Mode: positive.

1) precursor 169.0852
43.0177  220 = C2H3O+ (loss of C7H10O2)
57.0333  112 = C3H5O+ (loss of C6H8O2)
57.0697  87 = C4H9+ (loss of C5H4O3)
69.0697  81 = C5H9+ (loss of C4H4O3)
71.0489  179 = C4H7O+ (loss of C5H6O2)
81.0696  281 = C6H9+ (loss of C3H4O3)
85.0645  79 = C5H9O+ (loss of C4H4O2)
89.0594  111 = C4H9O2+ (loss of C5H4O)
93.0695  157 = C7H9+ (loss of C2H4O3)
95.0852  205 = C7H11+ (loss of C2H2O3)
107.0851  341 = C8H11+ (loss of CH2O3)
109.0644  274 = C7H9O+ (loss of C2H4O2)
109.1008  258
111.0801  104 = C7H11O+ (loss of C2H2O2)
123.0801  171 = C8H11O+ (loss of CH2O2)
123.1164  1000
125.0592  66 = C7H9O2+ (loss of C2H4O)
127.0751  70 = C7H11O2+ (loss of C2H2O)
133.1008  91
151.0750  149 = C9H11O2+ (loss of H2O)
151.1113  282
169.0854  239 = C9H13O3+ precursor
Ion C9H13O3+, likely [M+H]+ of C9H12O3; structure open. It comes off at 451 s.

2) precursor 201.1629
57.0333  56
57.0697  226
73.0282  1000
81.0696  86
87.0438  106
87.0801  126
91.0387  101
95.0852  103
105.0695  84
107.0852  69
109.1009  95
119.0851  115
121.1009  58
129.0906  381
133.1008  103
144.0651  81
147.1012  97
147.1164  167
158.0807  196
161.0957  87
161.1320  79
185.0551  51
Best ion formula, uncertain: C15H21+. The call may need more than this one scan. Some main peaks are unassigned, so the spectrum may be mixed. It comes off at 455 s.

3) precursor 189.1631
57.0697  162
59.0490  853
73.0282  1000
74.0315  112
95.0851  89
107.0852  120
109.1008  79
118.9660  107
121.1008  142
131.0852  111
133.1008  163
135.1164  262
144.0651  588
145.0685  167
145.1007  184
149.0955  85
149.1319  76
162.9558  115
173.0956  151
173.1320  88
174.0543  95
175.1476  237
The ion is C14H21+. May be an in-source fragment. Some main peaks are unassigned, so the spectrum may be mixed. It comes off at 451 s.

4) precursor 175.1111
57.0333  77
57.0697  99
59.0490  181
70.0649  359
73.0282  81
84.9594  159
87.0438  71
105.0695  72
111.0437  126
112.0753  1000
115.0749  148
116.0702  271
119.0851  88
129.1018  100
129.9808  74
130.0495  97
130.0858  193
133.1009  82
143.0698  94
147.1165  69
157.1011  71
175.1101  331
Fragments with one fitting formula: 157.1011 C12H13+, 147.1165 C11H15+, 133.1009 C10H13+, 119.0851 C9H11+, 105.0695 C8H9+, 59.0490 C3H7O+, 57.0697 C4H9+, 57.0333 C3H5O+. It comes off at 450 s.

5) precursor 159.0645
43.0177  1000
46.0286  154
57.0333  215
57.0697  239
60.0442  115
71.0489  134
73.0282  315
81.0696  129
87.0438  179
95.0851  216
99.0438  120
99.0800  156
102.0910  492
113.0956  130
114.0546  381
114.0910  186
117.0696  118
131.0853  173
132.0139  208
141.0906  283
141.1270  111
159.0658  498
Ion C7H11O4+, likely [M+H]+ of C7H10O4; structure open. It comes off at 452 s.

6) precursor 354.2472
57.0333  26
59.0490  340 = C3H7O+
73.0281  90 = C3H5O2+
73.0467  31
87.0437  1000 = C4H7O2+
88.0471  24
91.0571  69
101.0594  60 = C5H9O2+
117.0906  127 = C6H13O2+
285.0090  56
Best ion formula, uncertain: C16H36NO7+. It comes off at 437 s.

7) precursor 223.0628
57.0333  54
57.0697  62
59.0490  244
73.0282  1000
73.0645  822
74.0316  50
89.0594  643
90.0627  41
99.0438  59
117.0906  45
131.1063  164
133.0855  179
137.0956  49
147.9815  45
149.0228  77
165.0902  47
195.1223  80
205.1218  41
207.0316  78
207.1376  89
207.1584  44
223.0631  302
Fragments with one fitting formula: 133.0855 C6H13O3+, 131.1063 C7H15O2+, 99.0438 C5H7O2+, 89.0594 C4H9O2+, 73.0645 C4H9O+, 73.0282 C3H5O2+, 59.0490 C3H7O+, 57.0697 C4H9+, 57.0333 C3H5O+. Often a marker: 133.0855 (polyethylene glycol unit), 89.0594 (polyethylene glycol unit); isomers are possible. It comes off at 438 s.

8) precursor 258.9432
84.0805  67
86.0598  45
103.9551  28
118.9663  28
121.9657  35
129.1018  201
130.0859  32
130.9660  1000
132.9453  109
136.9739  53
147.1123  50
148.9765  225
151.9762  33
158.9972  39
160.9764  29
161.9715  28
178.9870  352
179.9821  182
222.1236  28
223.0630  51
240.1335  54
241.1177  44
Reads as inorganic or metal-containing ion. It comes off at 456 s.

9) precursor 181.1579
43.0177  289 = C2H3O+ (loss of C10H18)
56.0493  354
71.0489  226 = C4H7O+ (loss of C8H14)
89.0594  192
93.0696  318 = C7H9+ (loss of C5H12O)
95.0488  446 = C6H7O+ (loss of C6H14)
95.0852  240 = C7H11+ (loss of C5H10O)
107.0851  399 = C8H11+ (loss of C4H10O)
111.0802  211 = C7H11O+ (loss of C5H10)
118.9661  247
121.0645  252
121.1008  1000 = C9H13+ (loss of C3H8O)
123.0801  503 = C8H11O+ (loss of C4H10)
135.0802  381
135.1165  518 = C10H15+ (loss of C2H6O)
139.0749  210
145.1007  215
153.1380  290
163.0750  305
163.1114  509
163.1476  223 = C12H19+ (loss of H2O)
181.1581  810 = C12H21O+ precursor
Ion C12H21O+, likely [M+H]+ of C12H20O; structure open. It comes off at 452 s.

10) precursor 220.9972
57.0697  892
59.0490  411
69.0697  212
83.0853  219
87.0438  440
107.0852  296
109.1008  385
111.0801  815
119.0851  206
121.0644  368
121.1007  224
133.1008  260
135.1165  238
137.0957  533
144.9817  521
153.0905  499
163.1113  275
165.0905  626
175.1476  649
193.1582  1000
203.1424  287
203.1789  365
No confident match or formula. It comes off at 456 s.

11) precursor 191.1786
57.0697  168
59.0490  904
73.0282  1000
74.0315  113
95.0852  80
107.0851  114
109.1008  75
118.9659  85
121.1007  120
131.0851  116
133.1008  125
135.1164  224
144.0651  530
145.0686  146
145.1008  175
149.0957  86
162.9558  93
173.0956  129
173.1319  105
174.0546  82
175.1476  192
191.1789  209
The ion is C14H23+. Another ion of the same compound would help confirm this. Some main peaks are unassigned, so the spectrum may be mixed. It comes off at 449 s.

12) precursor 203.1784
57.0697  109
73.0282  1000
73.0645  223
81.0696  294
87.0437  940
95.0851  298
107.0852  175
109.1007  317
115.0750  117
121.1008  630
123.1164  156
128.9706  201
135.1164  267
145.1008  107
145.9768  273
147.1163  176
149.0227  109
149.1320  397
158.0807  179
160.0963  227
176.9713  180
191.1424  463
The ion is C15H23+. Some main peaks are unassigned, so the spectrum may be mixed. It comes off at 436 s.

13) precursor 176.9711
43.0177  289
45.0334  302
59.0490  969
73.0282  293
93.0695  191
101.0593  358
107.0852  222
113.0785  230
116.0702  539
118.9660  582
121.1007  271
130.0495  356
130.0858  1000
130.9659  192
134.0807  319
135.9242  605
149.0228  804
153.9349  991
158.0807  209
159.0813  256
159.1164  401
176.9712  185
Losses from the precursor: CH2O2 to 130.9659. It comes off at 438 s.

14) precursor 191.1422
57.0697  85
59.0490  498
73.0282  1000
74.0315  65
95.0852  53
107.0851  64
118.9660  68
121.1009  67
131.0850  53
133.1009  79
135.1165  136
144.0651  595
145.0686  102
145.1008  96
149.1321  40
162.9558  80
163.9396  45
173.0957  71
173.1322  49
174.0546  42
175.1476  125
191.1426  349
The ion is C13H19O+. Some main peaks are unassigned, so the spectrum may be mixed. It comes off at 443 s.

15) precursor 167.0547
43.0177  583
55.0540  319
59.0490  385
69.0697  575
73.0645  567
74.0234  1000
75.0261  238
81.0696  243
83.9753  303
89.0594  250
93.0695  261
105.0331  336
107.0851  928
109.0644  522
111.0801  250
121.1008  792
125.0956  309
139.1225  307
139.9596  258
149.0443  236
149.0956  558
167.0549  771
Losses from the precursor: H2O to 149.0443. Fragments with one fitting formula: 149.0443 C5H9O5+, 89.0594 C4H9O2+, 74.0234 C2H4NO2+, 59.0490 C3H7O+, 43.0177 C2H3O+. Often a marker: 89.0594 (polyethylene glycol unit); isomers are possible. It comes off at 439 s.

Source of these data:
Organism or sample type: Archangium primigenium
Mass spectrometer: Orbitrap Fusion
This injection: method: Orbitrap Fusion
Data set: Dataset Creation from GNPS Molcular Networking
Keywords: Archangium
Repository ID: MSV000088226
